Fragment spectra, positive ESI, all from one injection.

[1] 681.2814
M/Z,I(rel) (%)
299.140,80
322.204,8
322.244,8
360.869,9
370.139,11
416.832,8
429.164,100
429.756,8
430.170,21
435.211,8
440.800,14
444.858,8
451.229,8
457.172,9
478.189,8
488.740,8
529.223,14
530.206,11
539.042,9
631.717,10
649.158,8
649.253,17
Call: Precursor loses CH4O to 649.253. No confident formula. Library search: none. Retention time: 3.5 min.

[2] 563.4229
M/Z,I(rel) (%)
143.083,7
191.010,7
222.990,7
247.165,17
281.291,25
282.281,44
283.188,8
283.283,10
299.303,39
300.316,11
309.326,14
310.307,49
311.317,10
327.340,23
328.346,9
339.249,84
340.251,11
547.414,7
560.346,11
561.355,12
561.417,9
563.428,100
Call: Tentative composition C32H60NaO6+. A better scan would help confirm this. Retention time: 5.5 min.

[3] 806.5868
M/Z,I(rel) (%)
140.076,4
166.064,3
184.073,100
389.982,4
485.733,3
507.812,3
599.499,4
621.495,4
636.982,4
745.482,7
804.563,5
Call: Tentative composition C45H86KNO6P+. Another ion of the same compound would help confirm this. Confidence 0.79. Retention time: 5.0 min.

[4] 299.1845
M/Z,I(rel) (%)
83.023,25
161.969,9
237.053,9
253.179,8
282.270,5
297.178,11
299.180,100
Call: Precursor loses CH2O2 to 253.179. Low-mass fragments fit 83.023 C3H3N2O+. No confident formula. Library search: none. Retention time: 6.7 min.

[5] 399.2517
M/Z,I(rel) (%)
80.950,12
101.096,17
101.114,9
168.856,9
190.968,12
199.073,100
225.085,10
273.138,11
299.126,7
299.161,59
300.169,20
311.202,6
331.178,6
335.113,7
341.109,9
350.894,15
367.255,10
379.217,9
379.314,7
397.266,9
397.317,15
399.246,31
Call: [M+H]+ of C18H39O7P; a weak lead is Tri(butoxyethyl)phosphate, CCCCOCCOP(=O)(OCCOCCCC)OCCOCCCC or something close to it. Confidence 0.60. Retention time: 4.6 min.
Possible structures for C18H39O7P [M+H]+ (probability): 0.59 Tri(butoxyethyl)phosphate, CCCCOCCOP(=O)(OCCOCCCC)OCCOCCCC | 0.09 tris[1-(2-methylpropoxy)ethyl] phosphate, CC(C)COC(C)OP(=O)(OC(C)OCC(C)C)OC(C)OCC(C)C | 0.32 none of these
Assigned peaks: 399.246: precursor | 299.161: C12H28O6P+ | 299.126: C11H24O7P+ | 199.073: C6H16O5P+ | 101.096: C6H13O+

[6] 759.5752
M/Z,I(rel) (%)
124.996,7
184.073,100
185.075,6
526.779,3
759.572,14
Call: Likely the lipid PC 34:2 (C42H80NO8P, [M+H]+). The selected precursor is its M+1 isotope peak. Confidence 0.89. Retention time: 7.3 min.

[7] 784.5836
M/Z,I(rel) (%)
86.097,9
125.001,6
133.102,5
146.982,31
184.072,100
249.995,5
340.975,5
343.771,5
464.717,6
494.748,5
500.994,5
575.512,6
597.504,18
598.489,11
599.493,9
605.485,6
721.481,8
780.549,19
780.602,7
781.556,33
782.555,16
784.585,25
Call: Likely the lipid PC 36:3 (C44H82NO8P, [M+H]+). Confidence 0.75. Retention time: 7.4 min.
Assigned peaks: 784.585: precursor | 184.072: C5H15NO4P+ | 133.102: C10H13+ | 125.001: C2H6O4P+ | 86.097: C5H12N+

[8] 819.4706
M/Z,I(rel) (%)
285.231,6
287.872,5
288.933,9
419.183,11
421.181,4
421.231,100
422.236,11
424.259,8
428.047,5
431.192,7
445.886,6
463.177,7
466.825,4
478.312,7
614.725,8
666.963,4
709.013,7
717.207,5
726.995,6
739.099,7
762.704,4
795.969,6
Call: [2M+Na]+ of C18H39O7P; best candidate, uncertain: Tri(butoxyethyl)phosphate, CCCCOCCOP(=O)(OCCOCCCC)OCCOCCCC. Another ion of the same compound would help confirm this. Confidence 0.52. Retention time: 4.6 min.

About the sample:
Source: Homo sapiens
MS platform: maXis
Preparation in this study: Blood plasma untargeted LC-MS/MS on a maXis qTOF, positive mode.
Method: LC-MS/MS positive mode maXis
Clinical group: after antibiotics
Time: 030 min after dosing
Treatment: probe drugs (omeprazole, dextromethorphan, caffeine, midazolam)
Material: blood plasma
Study: INN - Drug Metabolism Blood
